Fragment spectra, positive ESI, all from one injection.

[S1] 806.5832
184.0718;100 185.0748;13 316.1730;7[C15H26NO6+] 447.1523;8 569.3491;7 599.5079;7 602.7595;6 724.3551;6 738.6436;9 762.8694;8 764.9892;8 780.9890;10 800.1448;7 804.5336;7
-> Tentatively the lipid PC 35:1;O2 (C43H84NO10P, [M+H]+). This scan alone may not settle the call. Elutes at 4.5 min.

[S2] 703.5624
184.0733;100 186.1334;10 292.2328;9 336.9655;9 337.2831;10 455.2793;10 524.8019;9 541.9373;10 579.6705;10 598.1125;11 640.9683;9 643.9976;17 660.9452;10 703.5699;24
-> Tentatively the lipid SM 34:2;O2 (C39H77N2O6P, [M+H]+). What was isolated is the M+2 isotope of that ion. Elutes at 4.6 min.

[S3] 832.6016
184.0487;11 184.0723;100 503.3798;10 645.4957;24 646.5019;17 647.4899;12[C38H73KO3P+ loss of C9H15NO3] 685.0043;10 770.5067;13 789.0059;10 789.8454;11 828.5598;10 829.5685;20 831.0472;13 832.5901;47[precursor]
-> Tentative composition C47H88KNO6P+. Another ion of the same compound would help confirm this. Elutes at 5.0 min.

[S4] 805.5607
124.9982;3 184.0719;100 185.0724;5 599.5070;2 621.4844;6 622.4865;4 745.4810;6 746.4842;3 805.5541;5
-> Tentatively the lipid PC 38:7 (C46H78NO8P, [M+H]+). What was isolated is the M+1 isotope of that ion. Elutes at 5.3 min.

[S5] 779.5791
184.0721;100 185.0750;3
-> Tentative composition C45H81NO7P+. Elutes at 5.8 min.

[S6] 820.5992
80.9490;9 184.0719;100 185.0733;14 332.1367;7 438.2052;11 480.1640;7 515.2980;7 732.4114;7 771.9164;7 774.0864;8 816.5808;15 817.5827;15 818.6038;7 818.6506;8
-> Tentative composition C46H88KNO6P+. Another ion of the same compound would help confirm this. Elutes at 5.8 min.

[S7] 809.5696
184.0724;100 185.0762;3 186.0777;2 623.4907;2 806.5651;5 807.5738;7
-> Tentative composition C43H83N2NaO8P+. Another ion of the same compound would help confirm this. Elutes at 6.0 min.

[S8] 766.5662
82.9455;5 109.0657;6[C7H9O+] 111.0782;6 164.0086;6[C4H7NO4P+] 184.0739;100 186.0794;7 625.5090;7 627.5317;8[C41H71O4+ loss of C3H10NO3P] 628.5400;7[C37H75NO4P+ loss of C7H6O3] 629.5460;8 630.5567;5[C37H77NO4P+ loss of C7H4O3] 639.9901;6 707.1776;7 766.5773;56[precursor]
-> Composition C44H81NO7P+; not identified further. Class: Glycerophospholipids. This scan alone may not settle the call. Elutes at 6.0 min.

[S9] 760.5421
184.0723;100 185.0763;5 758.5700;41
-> Tentative composition C41H77NO9P+. Elutes at 6.2 min.

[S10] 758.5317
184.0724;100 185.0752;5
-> Tentative composition C41H77NO9P+. Elutes at 6.3 min.

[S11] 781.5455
146.9811;11 184.0721;100 185.0760;5 575.4961;5 576.5108;3 597.4883;15 598.4975;5 721.4820;18 722.4785;8[C40H69NO8P+ loss of C3H9N] 781.5558;31
-> Tentative composition C43H78N2O8P+. Another ion of the same compound would help confirm this. Elutes at 6.3 min.

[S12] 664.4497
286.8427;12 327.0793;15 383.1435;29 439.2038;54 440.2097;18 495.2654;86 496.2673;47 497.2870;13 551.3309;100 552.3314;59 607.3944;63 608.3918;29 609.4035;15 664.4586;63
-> Tentative composition C42H64O4P+. What was isolated is the M+1 isotope of that ion. Elutes at 6.4 min.

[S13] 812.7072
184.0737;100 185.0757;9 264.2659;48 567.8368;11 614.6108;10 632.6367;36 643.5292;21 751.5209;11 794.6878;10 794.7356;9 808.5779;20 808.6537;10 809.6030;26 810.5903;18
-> Neutral losses: H2O to 794.6878, C6H12O6 to 632.6367. Elutes at 6.5 min.

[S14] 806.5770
146.9821;16[C4H4O4P+] 184.0740;45 194.8446;5 285.8369;6 319.1172;6 339.1620;5 462.8207;6 601.5237;12 623.5063;11[C41H67O4+ loss of C5H14NO4P] 624.5028;16[C37H71NO4P+ loss of C9H10O4] 747.4846;21[C43H72O8P+ loss of C3H9N] 748.4944;6[C42H71NO8P+ loss of C4H10] 804.5426;9 806.5695;100[precursor]
-> Tentative composition C46H81NO8P+. This scan alone may not settle the call. Elutes at 6.6 min.

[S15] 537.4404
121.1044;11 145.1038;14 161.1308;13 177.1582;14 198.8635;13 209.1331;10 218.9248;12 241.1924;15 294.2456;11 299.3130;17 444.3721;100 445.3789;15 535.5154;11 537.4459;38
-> Ranked ion formulas (unconfirmed): C35H57N2O2+ (50% of fragment height). Elutes at 7.3 min.

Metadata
Acquired on: maXis
Study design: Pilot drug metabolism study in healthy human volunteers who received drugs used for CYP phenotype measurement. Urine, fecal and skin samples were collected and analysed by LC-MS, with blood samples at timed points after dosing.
Run type: blank
Project: DrugMetabolism
Tags: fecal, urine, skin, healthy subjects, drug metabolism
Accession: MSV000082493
